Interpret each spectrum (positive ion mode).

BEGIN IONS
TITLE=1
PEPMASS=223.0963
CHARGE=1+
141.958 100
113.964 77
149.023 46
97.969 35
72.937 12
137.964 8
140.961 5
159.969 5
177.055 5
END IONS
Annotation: Likely Diethyl phthalate, CCOC(=O)c1ccccc1C(=O)OCC (C12H14O4, [M+H]+). Some main peaks are unassigned, so the spectrum may be mixed. tR 14.5 min.

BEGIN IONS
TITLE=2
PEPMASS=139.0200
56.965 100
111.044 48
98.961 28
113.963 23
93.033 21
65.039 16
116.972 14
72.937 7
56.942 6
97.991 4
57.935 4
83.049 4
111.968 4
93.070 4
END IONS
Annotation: Likely inorganic or metal-containing ion. tR 14.5 min.

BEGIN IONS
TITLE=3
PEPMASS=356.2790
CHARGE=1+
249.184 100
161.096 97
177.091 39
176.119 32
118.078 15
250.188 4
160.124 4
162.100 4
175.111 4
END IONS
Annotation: Best ion formula, uncertain: C20H38NO4+. tR 14.6 min.
Peaks:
  177.091: C11H13O2+ loss of C9H25NO2
  176.119: C12H16O+•
  175.111: C12H15O+ loss of C8H23NO3
  161.096: C11H13O+ loss of C9H25NO3
  118.078: C9H10+•

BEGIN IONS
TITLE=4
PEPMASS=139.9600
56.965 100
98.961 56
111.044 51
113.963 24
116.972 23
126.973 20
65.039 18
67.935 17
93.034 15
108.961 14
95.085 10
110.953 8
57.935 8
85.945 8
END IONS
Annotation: Likely inorganic or metal-containing ion. tR 14.6 min.

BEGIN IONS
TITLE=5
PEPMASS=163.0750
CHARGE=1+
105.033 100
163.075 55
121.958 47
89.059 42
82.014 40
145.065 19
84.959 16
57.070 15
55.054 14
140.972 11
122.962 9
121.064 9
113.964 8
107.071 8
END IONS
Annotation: The ion is C10H11O2+. tR 14.6 min.

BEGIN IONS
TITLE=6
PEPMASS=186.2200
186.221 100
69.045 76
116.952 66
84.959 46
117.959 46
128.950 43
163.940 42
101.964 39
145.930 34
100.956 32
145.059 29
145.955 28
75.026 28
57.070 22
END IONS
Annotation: By mass alone: 57.070 C4H9+. tR 14.5 min.

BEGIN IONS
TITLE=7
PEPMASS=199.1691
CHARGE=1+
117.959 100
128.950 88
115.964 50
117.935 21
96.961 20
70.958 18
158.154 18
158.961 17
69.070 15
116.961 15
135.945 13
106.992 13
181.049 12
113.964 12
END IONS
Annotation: C12H23O2+; most likely C12H22O2 as [M+H]+. No structure assigned. Some main peaks are unassigned, so the spectrum may be mixed. tR 14.4 min.

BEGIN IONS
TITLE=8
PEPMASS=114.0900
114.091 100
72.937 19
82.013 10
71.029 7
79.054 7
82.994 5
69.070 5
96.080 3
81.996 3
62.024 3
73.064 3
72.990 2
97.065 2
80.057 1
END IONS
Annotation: The ion is C6H12NO+. tR 14.4 min.

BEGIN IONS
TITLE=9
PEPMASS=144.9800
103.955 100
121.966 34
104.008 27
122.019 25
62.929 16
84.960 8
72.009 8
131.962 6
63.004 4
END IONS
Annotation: Likely inorganic or metal-containing ion. tR 14.6 min.

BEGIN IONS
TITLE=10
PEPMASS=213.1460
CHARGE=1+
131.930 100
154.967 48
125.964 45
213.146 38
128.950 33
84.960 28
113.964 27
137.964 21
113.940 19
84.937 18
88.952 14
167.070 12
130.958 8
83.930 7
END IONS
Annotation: The ion is C10H22NaO3+. Another ion of the same compound would help confirm this. Some main peaks are unassigned, so the spectrum may be mixed. tR 14.5 min.

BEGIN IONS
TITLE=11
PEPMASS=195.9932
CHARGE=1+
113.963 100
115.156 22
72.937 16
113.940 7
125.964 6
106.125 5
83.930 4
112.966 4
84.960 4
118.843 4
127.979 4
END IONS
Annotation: Likely inorganic or metal-containing ion. tR 14.4 min.

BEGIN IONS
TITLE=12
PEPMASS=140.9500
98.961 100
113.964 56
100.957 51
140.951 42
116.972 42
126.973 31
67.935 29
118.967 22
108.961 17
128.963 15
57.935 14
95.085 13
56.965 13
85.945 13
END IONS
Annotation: Likely inorganic or metal-containing ion. tR 14.4 min.

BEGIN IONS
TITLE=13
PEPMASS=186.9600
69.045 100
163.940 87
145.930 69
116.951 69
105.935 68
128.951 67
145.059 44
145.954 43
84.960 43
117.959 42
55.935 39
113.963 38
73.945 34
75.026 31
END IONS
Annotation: Likely inorganic or metal-containing ion. tR 14.7 min.

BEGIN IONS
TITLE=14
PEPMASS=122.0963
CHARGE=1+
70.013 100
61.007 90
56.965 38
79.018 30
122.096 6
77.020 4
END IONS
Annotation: Best ion formula, uncertain: C8H12N+. This spectrum alone may not be enough to confirm it. Some main peaks are unassigned, so the spectrum may be mixed. tR 14.5 min.

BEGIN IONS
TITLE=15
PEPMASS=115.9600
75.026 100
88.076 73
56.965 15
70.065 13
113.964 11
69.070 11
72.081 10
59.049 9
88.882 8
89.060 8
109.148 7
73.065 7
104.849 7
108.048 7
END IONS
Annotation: Not annotated. tR 14.6 min.

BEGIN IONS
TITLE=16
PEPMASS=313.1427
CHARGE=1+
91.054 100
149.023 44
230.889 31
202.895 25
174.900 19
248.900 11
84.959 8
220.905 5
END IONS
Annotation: [M+H]+ of C19H20O4; a weak lead is Benzyl butyl phthalate, CCCCOC(=O)c1ccccc1C(=O)OCc1ccccc1 or something close to it. Likely class: Benzene and substituted derivatives. tR 14.6 min.
Peaks:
  149.023: C8H5O3+ loss of C11H16O
  91.054: C7H7+
Candidates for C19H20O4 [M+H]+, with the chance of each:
  Benzyl butyl phthalate, CCCCOC(=O)c1ccccc1C(=O)OCc1ccccc1 (0.51)
  none of these (0.49)

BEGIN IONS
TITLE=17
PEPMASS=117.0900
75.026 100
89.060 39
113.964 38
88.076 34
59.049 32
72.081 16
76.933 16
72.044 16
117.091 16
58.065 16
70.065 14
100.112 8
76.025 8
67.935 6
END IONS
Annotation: Losses from the precursor: C2H4 to 89.060. By mass alone: 89.060 C4H9O2+, 88.076 C4H10NO+, 72.081 C4H10N+, 72.044 C3H6NO+, 70.065 C4H8N+, 59.049 C3H7O+, 58.065 C3H8N+. tR 14.4 min.

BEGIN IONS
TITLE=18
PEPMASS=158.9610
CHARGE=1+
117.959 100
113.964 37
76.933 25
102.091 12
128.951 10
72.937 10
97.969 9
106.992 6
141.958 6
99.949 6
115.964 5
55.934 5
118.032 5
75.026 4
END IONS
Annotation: Likely inorganic or metal-containing ion. tR 14.4 min.

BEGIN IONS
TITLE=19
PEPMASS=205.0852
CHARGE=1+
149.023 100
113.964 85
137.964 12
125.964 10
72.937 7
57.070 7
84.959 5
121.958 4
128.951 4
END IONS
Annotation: [M+H-H2O]+ of C12H14O4; a weak lead is Monobutyl phthalate, CCCCOC(=O)c1ccccc1C(=O)O or something close to it. Some main peaks are unassigned, so the spectrum may be mixed. tR 14.5 min.

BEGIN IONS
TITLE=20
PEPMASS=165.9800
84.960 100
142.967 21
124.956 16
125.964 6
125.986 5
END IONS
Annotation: Likely inorganic or metal-containing ion. tR 14.4 min.

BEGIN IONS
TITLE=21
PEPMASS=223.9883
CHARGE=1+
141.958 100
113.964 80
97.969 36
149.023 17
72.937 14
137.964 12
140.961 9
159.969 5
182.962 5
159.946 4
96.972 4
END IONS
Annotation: Likely inorganic or metal-containing ion. tR 14.4 min.

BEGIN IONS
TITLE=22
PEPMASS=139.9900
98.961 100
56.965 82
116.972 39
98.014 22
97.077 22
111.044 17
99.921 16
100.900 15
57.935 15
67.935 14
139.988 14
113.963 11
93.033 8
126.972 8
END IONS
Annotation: Likely inorganic or metal-containing ion. tR 14.4 min.

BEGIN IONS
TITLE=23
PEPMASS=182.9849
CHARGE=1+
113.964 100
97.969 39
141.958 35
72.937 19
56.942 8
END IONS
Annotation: Likely inorganic or metal-containing ion. tR 14.6 min.

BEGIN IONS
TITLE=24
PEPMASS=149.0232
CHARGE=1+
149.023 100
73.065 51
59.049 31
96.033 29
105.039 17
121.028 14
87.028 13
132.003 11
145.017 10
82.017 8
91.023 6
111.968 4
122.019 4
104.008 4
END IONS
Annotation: Best ion formula, uncertain: C8H5O3+. This scan alone may not settle the call. Some main peaks are unassigned, so the spectrum may be mixed. tR 14.5 min.

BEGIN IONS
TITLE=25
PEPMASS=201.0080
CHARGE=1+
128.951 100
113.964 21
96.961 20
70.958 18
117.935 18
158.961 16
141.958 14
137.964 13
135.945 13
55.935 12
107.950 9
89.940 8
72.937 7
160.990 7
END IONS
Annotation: Likely inorganic or metal-containing ion. tR 14.6 min.

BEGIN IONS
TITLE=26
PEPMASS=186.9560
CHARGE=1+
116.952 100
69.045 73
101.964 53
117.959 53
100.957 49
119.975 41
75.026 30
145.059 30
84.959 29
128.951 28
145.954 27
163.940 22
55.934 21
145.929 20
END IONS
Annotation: Likely inorganic or metal-containing ion. tR 14.5 min.

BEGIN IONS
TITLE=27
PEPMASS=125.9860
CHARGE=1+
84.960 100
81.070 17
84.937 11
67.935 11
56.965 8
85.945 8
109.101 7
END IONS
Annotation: Not annotated. tR 14.6 min.

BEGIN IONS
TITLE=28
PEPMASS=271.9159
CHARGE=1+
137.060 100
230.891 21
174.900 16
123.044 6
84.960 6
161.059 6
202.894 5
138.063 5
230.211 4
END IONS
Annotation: Likely inorganic or metal-containing ion. This scan alone may not settle the call. tR 14.5 min.

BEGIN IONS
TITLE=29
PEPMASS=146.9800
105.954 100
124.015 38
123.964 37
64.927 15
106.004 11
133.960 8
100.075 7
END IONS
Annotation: Likely inorganic or metal-containing ion. This scan alone may not settle the call. tR 14.5 min.

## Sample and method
Organisms in the study include: Bacteria, Fungi
Mass spectrometer: Q Exactive Plus
Method: reverse phase LC-MS/MS, Q Exactive Plus
Extract: 50% methanol soak
Material: wood shavings extract
Dataset: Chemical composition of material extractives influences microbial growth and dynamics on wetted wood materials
